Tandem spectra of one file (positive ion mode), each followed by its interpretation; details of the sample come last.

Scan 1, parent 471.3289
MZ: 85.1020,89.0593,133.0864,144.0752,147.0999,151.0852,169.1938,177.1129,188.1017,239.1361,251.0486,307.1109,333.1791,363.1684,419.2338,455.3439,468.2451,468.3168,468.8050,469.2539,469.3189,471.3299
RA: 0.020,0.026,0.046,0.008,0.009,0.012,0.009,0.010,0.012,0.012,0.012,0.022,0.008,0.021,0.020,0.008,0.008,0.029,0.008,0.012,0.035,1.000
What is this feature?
Ion formula C24H48NaO7+; adduct and structure open. Another ion of the same compound would help confirm this. tR 6.8 min.

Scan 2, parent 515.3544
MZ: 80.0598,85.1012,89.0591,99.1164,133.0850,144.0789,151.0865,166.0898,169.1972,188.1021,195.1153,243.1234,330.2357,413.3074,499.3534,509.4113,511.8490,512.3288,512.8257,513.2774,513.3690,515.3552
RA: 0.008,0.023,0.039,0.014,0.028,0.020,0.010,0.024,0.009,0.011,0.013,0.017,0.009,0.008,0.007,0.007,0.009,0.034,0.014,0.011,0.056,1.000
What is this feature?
Tentative composition C26H52NaO8+. Another ion of the same compound would help confirm this. tR 6.8 min.

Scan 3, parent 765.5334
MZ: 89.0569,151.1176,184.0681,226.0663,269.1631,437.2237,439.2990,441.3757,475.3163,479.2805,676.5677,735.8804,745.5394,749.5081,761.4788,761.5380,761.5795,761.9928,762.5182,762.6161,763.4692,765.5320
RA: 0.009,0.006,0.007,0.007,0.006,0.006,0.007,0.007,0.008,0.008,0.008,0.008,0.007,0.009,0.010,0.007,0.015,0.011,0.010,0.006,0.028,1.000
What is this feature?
Tentative composition C38H78NaO13+. Another ion of the same compound would help confirm this. tR 6.8 min.

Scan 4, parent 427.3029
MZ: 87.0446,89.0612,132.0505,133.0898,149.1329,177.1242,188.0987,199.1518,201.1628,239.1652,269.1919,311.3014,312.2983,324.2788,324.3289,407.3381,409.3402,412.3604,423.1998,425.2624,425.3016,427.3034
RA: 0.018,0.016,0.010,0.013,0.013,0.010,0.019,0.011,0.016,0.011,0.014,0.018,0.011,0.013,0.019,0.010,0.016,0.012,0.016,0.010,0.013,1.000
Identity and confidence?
Tentative composition C22H44NaO6+. Another ion of the same compound would help confirm this. tR 6.8 min.

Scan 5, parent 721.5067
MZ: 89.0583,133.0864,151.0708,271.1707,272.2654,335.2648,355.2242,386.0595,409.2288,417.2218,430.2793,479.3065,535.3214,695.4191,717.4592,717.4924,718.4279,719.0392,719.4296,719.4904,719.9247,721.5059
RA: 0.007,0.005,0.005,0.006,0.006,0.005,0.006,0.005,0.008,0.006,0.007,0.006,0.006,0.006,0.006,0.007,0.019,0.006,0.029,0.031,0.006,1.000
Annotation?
Tentative composition C36H74NaO12+. Another ion of the same compound would help confirm this. tR 6.8 min.

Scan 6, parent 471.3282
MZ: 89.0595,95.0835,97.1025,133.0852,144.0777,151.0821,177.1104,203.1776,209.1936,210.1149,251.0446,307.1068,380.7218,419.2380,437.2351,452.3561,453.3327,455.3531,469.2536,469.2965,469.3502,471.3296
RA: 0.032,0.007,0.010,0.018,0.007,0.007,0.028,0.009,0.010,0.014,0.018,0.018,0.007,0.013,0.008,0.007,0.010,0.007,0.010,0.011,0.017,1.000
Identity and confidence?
Tentative composition C24H48NaO7+. Another ion of the same compound would help confirm this. tR 6.8 min.

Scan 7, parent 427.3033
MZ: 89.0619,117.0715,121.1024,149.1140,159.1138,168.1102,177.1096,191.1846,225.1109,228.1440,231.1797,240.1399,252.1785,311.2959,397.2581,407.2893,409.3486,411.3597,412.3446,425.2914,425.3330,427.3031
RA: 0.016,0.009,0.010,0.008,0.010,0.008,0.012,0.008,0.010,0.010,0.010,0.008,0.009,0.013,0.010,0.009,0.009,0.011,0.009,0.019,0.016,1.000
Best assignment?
Ion formula C22H44NaO6+; adduct and structure open. Another ion of the same compound would help confirm this. tR 6.8 min.

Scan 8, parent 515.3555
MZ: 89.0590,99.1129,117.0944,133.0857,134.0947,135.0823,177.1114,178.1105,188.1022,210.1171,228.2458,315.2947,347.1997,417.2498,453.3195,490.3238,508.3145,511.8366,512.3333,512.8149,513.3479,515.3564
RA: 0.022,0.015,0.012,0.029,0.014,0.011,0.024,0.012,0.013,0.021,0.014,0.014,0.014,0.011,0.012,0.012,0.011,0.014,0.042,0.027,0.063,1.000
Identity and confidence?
Tentative composition C26H52NaO8+. This scan alone may not settle the call. tR 6.8 min.

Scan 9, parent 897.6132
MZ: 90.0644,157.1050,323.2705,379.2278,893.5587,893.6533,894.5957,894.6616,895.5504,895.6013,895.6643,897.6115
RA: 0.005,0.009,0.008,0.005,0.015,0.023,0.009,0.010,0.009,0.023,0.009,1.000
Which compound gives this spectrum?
Tentative composition C44H90NaO16+. Another ion of the same compound would help confirm this. tR 6.8 min.

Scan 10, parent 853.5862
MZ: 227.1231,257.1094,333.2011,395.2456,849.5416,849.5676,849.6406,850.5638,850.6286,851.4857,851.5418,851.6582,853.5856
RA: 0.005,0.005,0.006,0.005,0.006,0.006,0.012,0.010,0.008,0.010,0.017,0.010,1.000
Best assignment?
Tentative composition C42H86NaO15+. Another ion of the same compound would help confirm this. tR 6.8 min.

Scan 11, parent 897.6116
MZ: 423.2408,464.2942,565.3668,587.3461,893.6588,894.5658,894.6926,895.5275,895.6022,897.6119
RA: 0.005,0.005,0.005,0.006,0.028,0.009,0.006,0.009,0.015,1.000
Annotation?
Tentative composition C44H90NaO16+. Another ion of the same compound would help confirm this. tR 6.8 min.

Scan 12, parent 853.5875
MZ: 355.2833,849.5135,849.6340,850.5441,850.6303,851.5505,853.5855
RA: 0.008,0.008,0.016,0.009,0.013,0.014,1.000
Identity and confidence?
Tentative composition C42H86NaO15+. Another ion of the same compound would help confirm this. tR 6.8 min.

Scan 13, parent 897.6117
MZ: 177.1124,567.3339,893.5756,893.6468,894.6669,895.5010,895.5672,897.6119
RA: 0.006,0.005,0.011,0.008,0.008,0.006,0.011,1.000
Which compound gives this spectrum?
Tentative composition C44H90NaO16+. Another ion of the same compound would help confirm this. tR 6.8 min.

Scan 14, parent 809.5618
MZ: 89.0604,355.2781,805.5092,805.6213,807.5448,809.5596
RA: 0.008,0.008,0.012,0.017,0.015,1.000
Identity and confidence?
Tentative composition C40H82NaO14+. Another ion of the same compound would help confirm this. tR 6.8 min.

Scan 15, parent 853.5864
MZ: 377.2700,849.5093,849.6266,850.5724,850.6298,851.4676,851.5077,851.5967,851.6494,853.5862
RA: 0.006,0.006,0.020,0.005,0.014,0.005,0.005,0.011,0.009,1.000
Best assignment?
Tentative composition C42H86NaO15+. Another ion of the same compound would help confirm this. tR 6.8 min.
